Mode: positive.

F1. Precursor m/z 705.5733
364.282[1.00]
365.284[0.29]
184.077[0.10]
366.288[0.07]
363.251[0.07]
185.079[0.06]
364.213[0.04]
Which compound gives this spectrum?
Fragments: 185.079 C7H14NaO4+, 184.077 C12H10NO+. Ion formula probably C40H78N2NaO6+. RT = 6.2 min

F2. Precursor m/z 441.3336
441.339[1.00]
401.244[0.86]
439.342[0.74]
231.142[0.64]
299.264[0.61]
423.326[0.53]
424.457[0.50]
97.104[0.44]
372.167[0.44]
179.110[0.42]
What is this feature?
Ion formula probably C29H45O3+. A better scan would help confirm this. Much of the strong signal is not assigned to this ion. RT = 8.1 min

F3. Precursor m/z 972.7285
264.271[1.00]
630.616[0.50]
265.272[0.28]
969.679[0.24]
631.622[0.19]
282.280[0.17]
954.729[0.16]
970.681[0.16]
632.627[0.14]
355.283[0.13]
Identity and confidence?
Peaks explained: 954.729 C54H100NO12+, 630.616 C42H80NO2+, 282.280 C18H36NO+. Ion formula probably C54H102NO13+. RT = 6.4 min

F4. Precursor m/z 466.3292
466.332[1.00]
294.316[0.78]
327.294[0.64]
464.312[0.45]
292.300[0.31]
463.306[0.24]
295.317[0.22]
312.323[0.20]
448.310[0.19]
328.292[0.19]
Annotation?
Ion formula probably C23H49NO6P+. RT = 6.2 min

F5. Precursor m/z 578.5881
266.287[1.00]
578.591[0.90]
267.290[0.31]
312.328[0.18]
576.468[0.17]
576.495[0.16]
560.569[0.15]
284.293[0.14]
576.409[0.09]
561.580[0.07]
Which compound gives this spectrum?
Fragment formulas: 312.328 C20H42NO+, 284.293 C18H38NO+. Ion formula probably C38H76NO2+. RT = 9.4 min

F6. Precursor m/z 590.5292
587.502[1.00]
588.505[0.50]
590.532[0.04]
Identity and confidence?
Reads as inorganic or metal-containing ion. RT = 10.5 min

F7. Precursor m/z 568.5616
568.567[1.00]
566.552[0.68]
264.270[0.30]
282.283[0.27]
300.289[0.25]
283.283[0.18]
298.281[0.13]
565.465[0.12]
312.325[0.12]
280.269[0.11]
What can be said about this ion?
The ion is C36H74NO3+. A better scan would help confirm this. RT = 10.3 min

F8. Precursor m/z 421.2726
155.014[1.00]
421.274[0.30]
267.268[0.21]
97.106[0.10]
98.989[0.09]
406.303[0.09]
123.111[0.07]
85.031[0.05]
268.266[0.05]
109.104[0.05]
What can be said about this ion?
Ion formula probably C21H42O6P+. RT = 7.7 min

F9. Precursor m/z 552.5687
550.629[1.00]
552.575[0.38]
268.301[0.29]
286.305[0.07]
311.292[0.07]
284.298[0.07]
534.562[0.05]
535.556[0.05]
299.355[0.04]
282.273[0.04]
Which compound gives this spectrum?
The ion is C36H74NO2+. A better scan would help confirm this. RT = 9.2 min

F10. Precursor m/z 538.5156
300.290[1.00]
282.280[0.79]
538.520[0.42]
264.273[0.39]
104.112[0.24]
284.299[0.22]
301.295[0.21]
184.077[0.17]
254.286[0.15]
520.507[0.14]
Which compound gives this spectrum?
Precursor loses H2O to 520.507. A weak lead: Cer 34:1;O2, C34H67NO3, [M+H]+. A better scan would help confirm this. RT = 8.6 min

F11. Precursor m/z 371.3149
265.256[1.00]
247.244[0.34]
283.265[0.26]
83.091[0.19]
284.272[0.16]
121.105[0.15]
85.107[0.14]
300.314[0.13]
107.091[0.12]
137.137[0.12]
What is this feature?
Ion formula probably C22H43O4+. Much of the strong signal is not assigned to this ion. RT = 7.7 min

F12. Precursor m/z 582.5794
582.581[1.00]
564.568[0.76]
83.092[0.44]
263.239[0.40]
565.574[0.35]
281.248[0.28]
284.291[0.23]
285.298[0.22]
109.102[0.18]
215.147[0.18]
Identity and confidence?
Precursor loses H2O to 564.568. Ion formula probably C37H76NO3+. A better scan would help confirm this. RT = 8.8 min

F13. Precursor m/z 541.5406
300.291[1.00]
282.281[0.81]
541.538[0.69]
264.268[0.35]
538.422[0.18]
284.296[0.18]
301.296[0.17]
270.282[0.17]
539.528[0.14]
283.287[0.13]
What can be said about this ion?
Ion formula probably C34H70NO3+. The selected precursor is its M+1 isotope peak. RT = 8.7 min

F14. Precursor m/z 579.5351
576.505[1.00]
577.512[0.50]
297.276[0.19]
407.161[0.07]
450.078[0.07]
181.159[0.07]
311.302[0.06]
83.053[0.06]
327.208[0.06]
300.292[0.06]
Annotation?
Ion formula probably C37H71O4+. Much of the strong signal is not assigned to this ion. RT = 10.1 min

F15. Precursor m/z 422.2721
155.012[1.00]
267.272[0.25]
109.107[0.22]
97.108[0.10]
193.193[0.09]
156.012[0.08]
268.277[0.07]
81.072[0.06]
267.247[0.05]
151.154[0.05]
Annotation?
Formula candidates: C24H40NO3S+ (40% of fragment height). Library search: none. RT = 7.9 min

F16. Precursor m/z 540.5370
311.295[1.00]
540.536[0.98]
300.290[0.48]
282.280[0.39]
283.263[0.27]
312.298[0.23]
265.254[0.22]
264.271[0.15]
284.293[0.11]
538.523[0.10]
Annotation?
Ion formula probably C34H70NO3+. RT = 9.3 min

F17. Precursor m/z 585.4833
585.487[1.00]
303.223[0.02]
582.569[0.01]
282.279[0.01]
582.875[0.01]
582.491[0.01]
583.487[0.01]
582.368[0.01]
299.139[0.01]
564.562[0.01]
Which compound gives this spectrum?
Ion formula probably C38H65O4+. A better scan would help confirm this. RT = 9.0 min

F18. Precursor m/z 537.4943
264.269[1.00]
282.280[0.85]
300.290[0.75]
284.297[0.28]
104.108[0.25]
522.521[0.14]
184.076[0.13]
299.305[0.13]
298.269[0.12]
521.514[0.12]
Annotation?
Low-mass fragments fit 104.108 C5H14NO+. Possible markers: 104.108 (choline). No formula scored well. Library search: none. RT = 8.7 min

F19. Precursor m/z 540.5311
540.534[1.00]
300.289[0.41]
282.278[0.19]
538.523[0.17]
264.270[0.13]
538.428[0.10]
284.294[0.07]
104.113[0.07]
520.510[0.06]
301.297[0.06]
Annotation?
Ion formula probably C34H70NO3+. A better scan would help confirm this. RT = 8.6 min

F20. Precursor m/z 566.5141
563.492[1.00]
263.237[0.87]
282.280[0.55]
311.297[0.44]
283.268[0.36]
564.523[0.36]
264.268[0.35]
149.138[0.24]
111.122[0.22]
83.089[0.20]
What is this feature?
Main product ions: 311.297 C20H39O2+, 282.280 C18H36NO+, 264.268 C18H34N+, 263.237 C18H31O+. Ion formula probably C35H68NO4+. RT = 9.2 min

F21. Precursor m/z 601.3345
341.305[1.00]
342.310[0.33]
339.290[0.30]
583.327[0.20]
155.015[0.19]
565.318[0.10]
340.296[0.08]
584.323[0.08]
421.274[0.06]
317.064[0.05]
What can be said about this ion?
Precursor loses H2O to 583.327. Assigned ions: 583.327 C27H52O11P+, 341.305 C21H41O3+, 339.290 C21H39O3+. Likely the lipid LPI 18:0 (C27H53O12P, [M+H]+). RT = 6.2 min

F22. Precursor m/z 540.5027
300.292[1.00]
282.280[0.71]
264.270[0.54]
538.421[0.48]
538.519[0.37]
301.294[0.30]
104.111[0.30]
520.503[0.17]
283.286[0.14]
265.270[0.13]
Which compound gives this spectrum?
Peaks explained: 300.292 C18H38NO2+, 282.280 C18H36NO+, 264.270 C18H34N+. Ion formula probably C33H66NO4+. RT = 8.5 min

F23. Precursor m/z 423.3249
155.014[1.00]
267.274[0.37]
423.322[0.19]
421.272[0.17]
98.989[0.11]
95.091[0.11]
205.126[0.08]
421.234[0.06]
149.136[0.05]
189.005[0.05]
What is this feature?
Ion formula probably C29H43O2+. A better scan would help confirm this. RT = 8.1 min.
Possible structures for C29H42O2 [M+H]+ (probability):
CC(C)=CCCC(C)=CC=CC(C)=CCCC1(C)CCc2c(C)c(O)c(C)c(C)c2O1, p=0.16
C=CC1CC(=O)C(CC=C(C)CCC=C(C)CCC=C(C)CCC=C(C)C)=C(C)C1=O, p=0.03
other, p=0.81

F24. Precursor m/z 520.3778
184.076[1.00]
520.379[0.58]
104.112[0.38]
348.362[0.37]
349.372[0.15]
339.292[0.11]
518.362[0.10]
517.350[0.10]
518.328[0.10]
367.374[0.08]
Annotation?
Fragments: 348.362 C24H46N+, 184.076 C12H10NO+. Ion formula probably C27H55NO6P+. RT = 6.5 min

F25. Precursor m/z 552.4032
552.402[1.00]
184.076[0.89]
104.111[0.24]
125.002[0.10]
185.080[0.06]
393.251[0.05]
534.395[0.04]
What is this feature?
Peaks explained: 534.395 C28H57NO6P+, 184.076 C12H10NO+. C28H59NO7P+; most likely C28H58NO7P as [M+H]+. No structure assigned. RT = 6.2 min

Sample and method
Sample origin: Homo sapiens
Acquired on: impact
Method: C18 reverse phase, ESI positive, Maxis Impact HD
Material: feces
Clinical group: healthy
Time: day 6
Extract: ethanol-water (9:1)
Data set: Malawi Legume Study
Accession: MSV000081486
